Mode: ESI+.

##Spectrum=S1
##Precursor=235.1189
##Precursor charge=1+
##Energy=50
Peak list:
235.1192; 71 (C11H15N4O2+ precursor) / 228.4178; 67 / 110.0714; 100 (C5H8N3+ histidine immonium) / 102.7128; 11 / 84.1597; 10 / 70.0652; 41 (C4H8N+ pyrrolinium (proline/pyrrolidine immonium)) /
56.3987; 12
Interpretation: Likely Cyclo(his-pro), O=C1C(Cc2cnc[nH]2)N=C(O)C2CCCN12 (C11H14N4O2, [M+H]+). Likely class: Carboxylic acids and derivatives. Estimated probability 0.88. Retention time: 1164 s.
Structure candidates, most likely first: 0.88 Cyclo(his-pro), O=C1C(Cc2cnc[nH]2)N=C(O)C2CCCN12 as [M+H]+; 0.05 Pro-His, O=C(O)C(Cc1cnc[nH]1)NC(=O)C1CCCN1 as [M+H-H2O]+; 0.07 something else

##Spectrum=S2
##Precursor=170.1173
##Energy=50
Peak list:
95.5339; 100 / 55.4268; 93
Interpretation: Ion formula C9H16NO2+; adduct and structure open. This scan alone may not settle the call. Much of the strong signal is not assigned to this ion. Retention time: 1161 s.

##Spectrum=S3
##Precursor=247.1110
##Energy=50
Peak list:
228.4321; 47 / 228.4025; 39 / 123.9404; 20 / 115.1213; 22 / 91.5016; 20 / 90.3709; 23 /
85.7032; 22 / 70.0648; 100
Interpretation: Best ion formula, uncertain: C10H19N2O3S+. Much of the strong signal is not assigned to this ion. Retention time: 1161 s.

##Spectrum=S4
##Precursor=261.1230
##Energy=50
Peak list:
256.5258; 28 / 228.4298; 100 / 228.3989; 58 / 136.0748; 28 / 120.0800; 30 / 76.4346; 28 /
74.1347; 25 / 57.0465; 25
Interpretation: Ion formula C14H17N2O3+; adduct and structure open. This scan alone may not settle the call. Much of the strong signal is not assigned to this ion. Retention time: 1166 s.

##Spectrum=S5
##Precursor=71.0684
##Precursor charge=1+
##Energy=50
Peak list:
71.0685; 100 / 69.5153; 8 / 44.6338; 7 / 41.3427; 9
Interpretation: Ion formula C4H8N+; adduct and structure open. The selected precursor is its M+1 isotope peak. Retention time: 1162 s.

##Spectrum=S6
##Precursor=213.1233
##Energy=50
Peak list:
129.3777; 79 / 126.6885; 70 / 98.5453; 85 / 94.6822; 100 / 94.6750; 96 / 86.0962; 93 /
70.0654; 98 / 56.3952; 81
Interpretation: Ion formula C10H17N2O3+; adduct and structure open. This scan alone may not settle the call. Much of the strong signal is not assigned to this ion. Retention time: 1164 s.

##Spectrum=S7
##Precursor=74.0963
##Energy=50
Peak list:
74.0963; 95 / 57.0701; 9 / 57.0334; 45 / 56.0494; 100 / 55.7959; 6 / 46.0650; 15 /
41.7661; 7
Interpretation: C4H12N+; most likely C4H11N as [M+H]+. No structure assigned. The spectrum may be mixed. Retention time: 1163 s.

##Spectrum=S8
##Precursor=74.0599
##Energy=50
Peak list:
74.0600; 100 (C3H8NO+ precursor) / 57.5906; 6 / 57.0699; 8 / 57.0334; 40 (C3H5O+) / 56.0494; 96 (C3H6N+) / 46.0651; 14 (C2H8N+)
Interpretation: C3H8NO+; most likely C3H7NO as [M+H]+. No structure assigned. Estimated probability 0.89. Retention time: 1165 s.
Structure candidates for C3H7NO [M+H]+, most likely first: 0.39 Aminoacetone, CC(=O)CN; 0.09 Propanamide, CCC(N)=O; 0.03 2-aminoprop-2-en-1-ol, C=C(N)CO; 0.49 something else

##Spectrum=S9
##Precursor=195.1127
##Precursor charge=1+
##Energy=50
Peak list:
195.1131; 80 (C10H15N2O2+ precursor) / 190.7421; 23 / 98.0603; 97 (C5H8NO+) / 70.0652; 100 (C4H8N+)
Interpretation: Ion formula C10H15N2O2+; adduct and structure open. Estimated probability 1.00. Retention time: 1164 s.

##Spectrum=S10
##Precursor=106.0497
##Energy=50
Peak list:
97.3644; 9 / 88.0393; 9 (C3H6NO2+) / 78.3719; 8 / 73.2653; 8 / 60.0443; 100 (C2H6NO+)
Interpretation: C3H8NO3+; most likely C3H7NO3 as [M+H]+. No structure assigned. Likely class: Carboxylic acids and derivatives. Estimated probability 1.00. Retention time: 1162 s.
Structure candidates for C3H7NO3 [M+H]+, most likely first: 0.46 SERINE, NC(CO)C(=O)O; 0.54 something else

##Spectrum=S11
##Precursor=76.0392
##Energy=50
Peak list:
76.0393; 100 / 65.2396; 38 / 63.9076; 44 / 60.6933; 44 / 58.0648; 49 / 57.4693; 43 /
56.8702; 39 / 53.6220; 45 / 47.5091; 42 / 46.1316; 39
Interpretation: Best ion formula, uncertain: C2H6NO2+. This scan alone may not settle the call. Much of the strong signal is not assigned to this ion. Retention time: 1161 s.

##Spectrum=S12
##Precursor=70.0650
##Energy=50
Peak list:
70.0650; 100 (C4H8N+ precursor) / 68.0494; 1 / 43.0541; 1 (C3H7+)
Interpretation: Ion formula C4H8N+; adduct and structure open. Estimated probability 0.99. Retention time: 1161 s.

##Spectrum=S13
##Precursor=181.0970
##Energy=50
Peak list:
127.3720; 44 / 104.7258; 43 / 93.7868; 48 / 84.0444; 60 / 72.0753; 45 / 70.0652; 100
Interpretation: Ion formula C9H13N2O2+; adduct and structure open. Much of the strong signal is not assigned to this ion. Retention time: 1166 s.

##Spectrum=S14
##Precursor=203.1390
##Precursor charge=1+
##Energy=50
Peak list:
193.8314; 31 / 143.1073; 30 (C8H15O2+) / 109.1591; 33 / 86.0965; 100 (C5H12N+)
Interpretation: Best ion formula, uncertain: C9H19N2O3+. Likely class: Carboxylic acids and derivatives. Estimated probability 0.79. Retention time: 1164 s.
Structure candidates for C9H18N2O3 [M+H]+, most likely first: 0.29 Leu-ala, CC(C)CC(N)C(=O)NC(C)C(=O)O; 0.71 something else

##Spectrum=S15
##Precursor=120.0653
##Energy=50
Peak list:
105.0444; 5 / 103.0541; 100 / 102.0548; 16 (C4H8NO2+) / 95.0496; 3 / 93.0699; 23 / 91.0543; 9 /
79.0548; 3 / 74.0599; 69 (C3H8NO+) / 61.9753; 2 / 56.0494; 59 (C3H6N+) / 42.0336; 5 (C2H4N+)
Interpretation: Ion formula C4H10NO3+; adduct and structure open. Likely class: Carboxylic acids and derivatives. Estimated probability 1.00. Retention time: 1166 s.

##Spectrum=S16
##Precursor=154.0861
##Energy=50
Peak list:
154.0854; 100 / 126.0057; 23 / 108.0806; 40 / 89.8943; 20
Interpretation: Ion formula C8H12NO2+; adduct and structure open. Retention time: 1162 s.

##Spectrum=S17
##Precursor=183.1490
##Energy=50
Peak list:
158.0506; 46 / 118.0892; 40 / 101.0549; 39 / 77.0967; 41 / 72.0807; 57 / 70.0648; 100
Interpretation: Best ion formula, uncertain: C10H19N2O+. Much of the strong signal is not assigned to this ion. The spectrum may be mixed. Retention time: 1163 s.

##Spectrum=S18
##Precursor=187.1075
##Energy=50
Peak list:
178.2410; 15 / 116.6576; 15 / 75.9305; 17 / 70.0650; 100 (C4H8N+) / 58.2836; 16
Interpretation: Ion formula C8H15N2O3+; adduct and structure open. This scan alone may not settle the call. Estimated probability 0.97. Retention time: 1165 s.
Structure candidates for C8H14N2O3 [M+H]+, most likely first: 0.11 Alanyl-proline, CC(N)C(=O)N1CCCC1C(=O)O; 0.05 Methyl prolylglycinate, COC(=O)CNC(=O)C1CCCN1; 0.84 something else

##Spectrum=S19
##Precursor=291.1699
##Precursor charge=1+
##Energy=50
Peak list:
228.4190; 39 / 188.0605; 13 / 132.5478; 11 / 112.9475; 10 / 98.0963; 100 (C6H12N+) / 51.1846; 10
Interpretation: C16H23N2O3+; most likely C16H22N2O3 as [M+H]+. No structure assigned. Estimated probability 0.83. Retention time: 1166 s.
Structure candidates for C16H22N2O3 [M+H]+, most likely first: 0.48 ethyl piperidinoacetylaminobenzoate, CCOC(=O)c1ccc(NC(=O)CN2CCCCC2)cc1; 0.52 something else

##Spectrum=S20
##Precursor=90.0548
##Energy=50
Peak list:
90.0549; 4 (C3H8NO2+ precursor) / 65.8107; 1 / 44.0494; 100 (C2H6N+)
Interpretation: Ion formula C3H8NO2+; adduct and structure open. This scan alone may not settle the call. Estimated probability 0.98. Retention time: 1163 s.
Structure candidates for C3H7NO2 [M+H]+, most likely first: 0.31 Alanine, CC(N)C(=O)O; 0.03 Sarcosine, CNCC(=O)O; 0.66 something else

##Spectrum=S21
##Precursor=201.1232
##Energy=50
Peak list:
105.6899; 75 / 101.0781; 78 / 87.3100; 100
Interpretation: Best ion formula, uncertain: C9H17N2O3+. This scan alone may not settle the call. Much of the strong signal is not assigned to this ion. Retention time: 1166 s.

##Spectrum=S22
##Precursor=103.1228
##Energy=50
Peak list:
86.0965; 100 (C5H12N+) / 84.3628; 23 / 54.1499; 29 / 45.2782; 21
Interpretation: C5H15N2+; most likely C5H14N2 as [M+H]+. No structure assigned. Likely class: Organonitrogen compounds. This scan alone may not settle the call. Estimated probability 0.78. Retention time: 1166 s.
Structure candidates for C5H14N2 [M+H]+, most likely first: 0.31 Cadaverine, NCCCCCN; 0.05 Dimethylaminopropylamine, CN(C)CCCN; 0.05 1-N',2-dimethylpropane-1,1-diamine, CNC(N)C(C)C; 0.59 something else

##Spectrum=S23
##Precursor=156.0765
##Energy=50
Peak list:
122.9855; 11 / 110.0709; 100 (C5H8N3+) / 94.9597; 13 / 60.2168; 11 / 46.7872; 12 / 43.3269; 14
Interpretation: C6H10N3O2+; most likely C6H9N3O2 as [M+H]+. No structure assigned. Estimated probability 0.85. Retention time: 1163 s.
Structure candidates for C6H9N3O2 [M+H]+, most likely first: 0.37 histidine, NC(Cc1c[nH]cn1)C(=O)O; 0.03 3-(1-Pyrazolyl)-alanine, NC(Cn1cccn1)C(=O)O; 0.60 something else

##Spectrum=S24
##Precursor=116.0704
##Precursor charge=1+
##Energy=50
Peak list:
116.0705; 21 (C5H10NO2+ precursor) / 70.0650; 100 (C4H8N+ pyrrolinium (proline/pyrrolidine immonium))
Interpretation: Likely Proline, O=C(O)C1CCCN1 (C5H9NO2, [M+H]+). Likely class: Carboxylic acids and derivatives. This scan alone may not settle the call. Estimated probability 0.84. Retention time: 1165 s.
Structure candidates for C5H9NO2 [M+H]+, most likely first: 0.84 Proline, O=C(O)C1CCCN1; 0.16 something else

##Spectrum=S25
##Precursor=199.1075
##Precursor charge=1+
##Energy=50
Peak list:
74.0963; 100 (C4H12N+) / 72.0806; 49 (C4H10N+) / 70.0653; 68 (C4H8N+) / 53.0236; 53
Interpretation: C9H15N2O3+; most likely C9H14N2O3 as [M+H]+. No structure assigned. Likely class: Carboxylic acids and derivatives. Estimated probability 0.71. Retention time: 1166 s.

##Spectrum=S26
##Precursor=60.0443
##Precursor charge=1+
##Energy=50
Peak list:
60.0443; 100 (C2H6NO+ precursor) / 43.0178; 44 (C2H3O+) / 42.0338; 4 (C2H4N+)
Interpretation: Ion formula C2H6NO+; adduct and structure open. Likely class: Carboximidic acids and derivatives. Estimated probability 1.00. Retention time: 1162 s.

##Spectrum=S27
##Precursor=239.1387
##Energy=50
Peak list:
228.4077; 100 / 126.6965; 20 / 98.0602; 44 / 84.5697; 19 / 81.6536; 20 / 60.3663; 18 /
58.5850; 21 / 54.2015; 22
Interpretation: Ion formula C12H19N2O3+; adduct and structure open. This scan alone may not settle the call. Much of the strong signal is not assigned to this ion. The spectrum may be mixed. Retention time: 1166 s.

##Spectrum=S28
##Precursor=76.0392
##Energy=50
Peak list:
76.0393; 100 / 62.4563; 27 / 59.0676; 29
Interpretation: Best ion formula, uncertain: C2H6NO2+. This scan alone may not settle the call. Retention time: 1166 s.

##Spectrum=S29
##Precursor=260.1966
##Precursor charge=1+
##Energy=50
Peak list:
240.9586; 20 / 195.0898; 18 / 86.0971; 24 (C5H12N+) / 84.0807; 100 (C5H10N+) / 59.9748; 18
Interpretation: [M+H]+ of C12H25N3O3; probably H-Lys-Leu-OH, CC(C)CC(NC(=O)C(N)CCCCN)C(=O)O or a near isomer. Likely class: Carboxylic acids and derivatives. Estimated probability 0.76. Retention time: 1162 s.
Structure candidates for C12H25N3O3 [M+H]+, most likely first: 0.15 H-Lys-Leu-OH, CC(C)CC(NC(=O)C(N)CCCCN)C(=O)O; 0.85 something else

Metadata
Organism: Escherichia coli
Mass spectrometer: Thermo Orbitrap Exploris 240
Sample: material: culture supernatant; strain: clinical isolate; dose: 4x MIC; time: 2 h
Data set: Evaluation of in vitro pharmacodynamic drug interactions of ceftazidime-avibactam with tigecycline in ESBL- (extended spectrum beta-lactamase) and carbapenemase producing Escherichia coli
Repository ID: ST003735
